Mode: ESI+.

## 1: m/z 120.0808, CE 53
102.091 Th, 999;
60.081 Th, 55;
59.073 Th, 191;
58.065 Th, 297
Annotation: Tentative composition C8H10N+. This spectrum alone may not be enough to confirm it. The spectrum may be mixed. Retention time: 9.2 min.

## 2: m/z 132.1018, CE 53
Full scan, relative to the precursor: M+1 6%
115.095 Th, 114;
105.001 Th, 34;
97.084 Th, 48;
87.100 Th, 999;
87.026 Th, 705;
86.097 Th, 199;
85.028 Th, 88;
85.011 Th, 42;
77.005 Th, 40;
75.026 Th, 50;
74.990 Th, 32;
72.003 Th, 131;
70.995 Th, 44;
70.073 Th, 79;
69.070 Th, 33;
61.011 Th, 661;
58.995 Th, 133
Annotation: Ion C6H14NO2+, likely [M+H]+ of C6H13NO2; structure open. Much of the strong signal is not assigned to this ion. Retention time: 9.3 min.

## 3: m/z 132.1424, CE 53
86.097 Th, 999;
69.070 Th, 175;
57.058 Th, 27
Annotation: No confident formula. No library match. The spectrum may be mixed. Retention time: 8.8 min.

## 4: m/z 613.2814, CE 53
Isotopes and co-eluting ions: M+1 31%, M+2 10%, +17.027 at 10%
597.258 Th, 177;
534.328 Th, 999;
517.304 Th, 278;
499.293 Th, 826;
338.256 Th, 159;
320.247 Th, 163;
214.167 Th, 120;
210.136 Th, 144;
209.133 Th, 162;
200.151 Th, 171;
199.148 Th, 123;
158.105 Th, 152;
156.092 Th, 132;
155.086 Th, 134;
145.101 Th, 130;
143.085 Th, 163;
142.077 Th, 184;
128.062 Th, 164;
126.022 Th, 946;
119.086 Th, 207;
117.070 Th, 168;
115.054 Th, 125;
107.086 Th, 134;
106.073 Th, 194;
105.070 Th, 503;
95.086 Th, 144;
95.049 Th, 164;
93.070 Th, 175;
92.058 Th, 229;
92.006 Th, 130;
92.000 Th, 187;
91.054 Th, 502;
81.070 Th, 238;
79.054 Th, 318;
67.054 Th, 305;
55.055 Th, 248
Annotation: Small ions: 155.086 C12H11+, 145.101 C11H13+, 143.085 C11H11+, 119.086 C9H11+, 117.070 C9H9+, 115.054 C9H7+, 107.086 C8H11+, 105.070 C8H9+, 95.086 C7H11+, 95.049 C6H7O+, 93.070 C7H9+, 91.054 C7H7+, 81.070 C6H9+, 79.054 C6H7+, 67.054 C5H7+, 55.055 C4H7+. Possible markers: 91.054 (benzyl or tropylium). Candidate ion formulas, none certain: C26H49N2O10S2+ 0.15. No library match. Retention time: 9.1 min.

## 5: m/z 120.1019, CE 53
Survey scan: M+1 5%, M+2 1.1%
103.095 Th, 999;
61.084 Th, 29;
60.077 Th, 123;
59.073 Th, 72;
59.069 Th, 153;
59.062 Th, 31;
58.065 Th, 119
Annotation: Tentative composition C5H14NO2+. Much of the strong signal is not assigned to this ion. Retention time: 9.2 min.

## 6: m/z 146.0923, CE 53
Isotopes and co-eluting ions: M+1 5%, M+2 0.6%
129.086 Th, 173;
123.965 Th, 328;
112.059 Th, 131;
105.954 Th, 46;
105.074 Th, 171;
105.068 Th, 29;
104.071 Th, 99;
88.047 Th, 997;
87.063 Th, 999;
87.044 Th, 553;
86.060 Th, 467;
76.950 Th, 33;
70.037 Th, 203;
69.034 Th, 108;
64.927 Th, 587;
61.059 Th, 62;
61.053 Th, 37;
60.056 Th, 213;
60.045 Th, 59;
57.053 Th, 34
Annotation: Ion C5H12N3O2+, likely [M+H]+ of C5H11N3O2; structure open. Much of the strong signal is not assigned to this ion. Retention time: 9.4 min.

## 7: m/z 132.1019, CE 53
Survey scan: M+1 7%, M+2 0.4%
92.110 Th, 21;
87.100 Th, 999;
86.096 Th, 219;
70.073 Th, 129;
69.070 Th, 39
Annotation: Ion C6H14NO2+, likely [M+H]+ of C6H13NO2; structure open. Much of the strong signal is not assigned to this ion. Retention time: 8.9 min.

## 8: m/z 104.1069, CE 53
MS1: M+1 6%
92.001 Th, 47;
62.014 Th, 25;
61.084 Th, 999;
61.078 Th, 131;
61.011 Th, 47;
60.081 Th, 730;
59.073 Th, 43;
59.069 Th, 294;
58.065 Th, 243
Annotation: [M]+ of C5H14NO: Choline, C[N+](C)(C)CCO. Much of the strong signal is not assigned to this ion. Retention time: 9.1 min.

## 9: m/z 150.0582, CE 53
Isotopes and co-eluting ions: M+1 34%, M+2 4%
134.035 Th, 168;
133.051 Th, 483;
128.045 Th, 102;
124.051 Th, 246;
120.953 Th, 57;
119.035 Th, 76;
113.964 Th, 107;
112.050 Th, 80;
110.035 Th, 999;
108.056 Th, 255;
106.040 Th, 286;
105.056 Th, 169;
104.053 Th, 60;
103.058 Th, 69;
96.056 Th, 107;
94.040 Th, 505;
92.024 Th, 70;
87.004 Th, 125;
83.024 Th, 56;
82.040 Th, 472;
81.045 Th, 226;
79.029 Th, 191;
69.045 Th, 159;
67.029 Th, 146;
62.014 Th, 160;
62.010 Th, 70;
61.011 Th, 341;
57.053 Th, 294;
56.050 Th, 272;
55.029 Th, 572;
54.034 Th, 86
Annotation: Small ions: 56.050 C3H6N+. No confident formula. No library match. Retention time: 9.4 min.

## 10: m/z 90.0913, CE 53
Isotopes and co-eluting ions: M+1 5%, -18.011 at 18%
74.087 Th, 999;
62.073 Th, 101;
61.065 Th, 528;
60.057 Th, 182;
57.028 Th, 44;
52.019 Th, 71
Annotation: Ion formula C4H12NO+; adduct and structure open. This scan alone may not settle the call. Much of the strong signal is not assigned to this ion. Retention time: 8.8 min.

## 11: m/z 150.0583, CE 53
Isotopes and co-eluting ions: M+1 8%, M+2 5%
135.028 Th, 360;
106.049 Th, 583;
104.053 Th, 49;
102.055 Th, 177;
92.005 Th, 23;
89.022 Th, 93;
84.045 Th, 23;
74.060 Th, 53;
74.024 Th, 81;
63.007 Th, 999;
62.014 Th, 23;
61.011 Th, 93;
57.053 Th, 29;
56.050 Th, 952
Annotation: Ion formula C5H12NO2S+; adduct and structure open. Much of the strong signal is not assigned to this ion. Retention time: 9.1 min.

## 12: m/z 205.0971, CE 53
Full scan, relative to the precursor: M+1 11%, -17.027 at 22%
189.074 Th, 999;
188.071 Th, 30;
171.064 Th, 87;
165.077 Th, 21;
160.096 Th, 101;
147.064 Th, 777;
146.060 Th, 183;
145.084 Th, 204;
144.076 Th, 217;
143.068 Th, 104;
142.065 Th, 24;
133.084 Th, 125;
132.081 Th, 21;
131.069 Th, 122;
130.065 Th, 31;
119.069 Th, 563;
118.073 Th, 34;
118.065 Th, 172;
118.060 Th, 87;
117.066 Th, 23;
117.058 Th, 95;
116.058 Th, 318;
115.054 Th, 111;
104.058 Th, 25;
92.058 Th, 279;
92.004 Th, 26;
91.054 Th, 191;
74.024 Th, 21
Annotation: Ion formula C11H13N2O2+; adduct and structure open. Much of the strong signal is not assigned to this ion. Retention time: 8.8 min.

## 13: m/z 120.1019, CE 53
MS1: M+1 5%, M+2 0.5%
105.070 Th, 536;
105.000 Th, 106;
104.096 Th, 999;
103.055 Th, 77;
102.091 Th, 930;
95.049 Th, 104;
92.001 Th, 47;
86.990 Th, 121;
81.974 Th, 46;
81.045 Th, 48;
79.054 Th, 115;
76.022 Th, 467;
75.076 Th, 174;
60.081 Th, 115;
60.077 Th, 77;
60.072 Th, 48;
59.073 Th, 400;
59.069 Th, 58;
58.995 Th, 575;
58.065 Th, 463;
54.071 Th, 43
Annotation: Ion formula C5H14NO2+; adduct and structure open. Much of the strong signal is not assigned to this ion. Retention time: 9.4 min.

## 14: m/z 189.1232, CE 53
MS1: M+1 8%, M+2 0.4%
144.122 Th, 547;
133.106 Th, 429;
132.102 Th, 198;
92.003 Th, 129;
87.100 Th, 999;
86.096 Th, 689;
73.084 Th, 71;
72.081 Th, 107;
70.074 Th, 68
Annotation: Ion C8H17N2O3+, likely [M+H]+ of C8H16N2O3; structure open. Much of the strong signal is not assigned to this ion. Retention time: 9.4 min.

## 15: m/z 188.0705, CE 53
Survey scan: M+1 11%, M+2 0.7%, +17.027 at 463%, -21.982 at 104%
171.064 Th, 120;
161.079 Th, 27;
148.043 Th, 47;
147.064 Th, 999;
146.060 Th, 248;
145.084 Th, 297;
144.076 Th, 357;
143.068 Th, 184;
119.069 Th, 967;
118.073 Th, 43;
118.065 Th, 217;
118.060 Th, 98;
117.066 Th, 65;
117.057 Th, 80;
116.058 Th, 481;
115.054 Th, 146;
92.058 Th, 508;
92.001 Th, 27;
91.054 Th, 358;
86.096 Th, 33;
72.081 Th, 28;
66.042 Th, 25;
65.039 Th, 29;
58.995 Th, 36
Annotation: Ion formula C11H10NO2+; adduct and structure open. Much of the strong signal is not assigned to this ion. Retention time: 8.8 min.

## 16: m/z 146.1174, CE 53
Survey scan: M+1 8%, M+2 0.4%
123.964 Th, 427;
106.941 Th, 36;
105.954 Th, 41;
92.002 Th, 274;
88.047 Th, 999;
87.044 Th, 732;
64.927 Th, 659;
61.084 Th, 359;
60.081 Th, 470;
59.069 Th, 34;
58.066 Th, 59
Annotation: Ion formula C7H16NO2+; adduct and structure open. Much of the strong signal is not assigned to this ion. Retention time: 8.7 min.

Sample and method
Organism: Mus musculus
Mass spectrometer: Thermo Q Exactive Orbitrap
Treatment: intracerebroventricular leptin
Material: duodenum intestinal content
Dose: 3 µg per mouse
Time: 4 h after injection
Run details: chromatography: HILIC; Merck SeQuant ZIC-HILIC (150 x 2.1 mm, 5 µm); sample source: Intestinal content
Title: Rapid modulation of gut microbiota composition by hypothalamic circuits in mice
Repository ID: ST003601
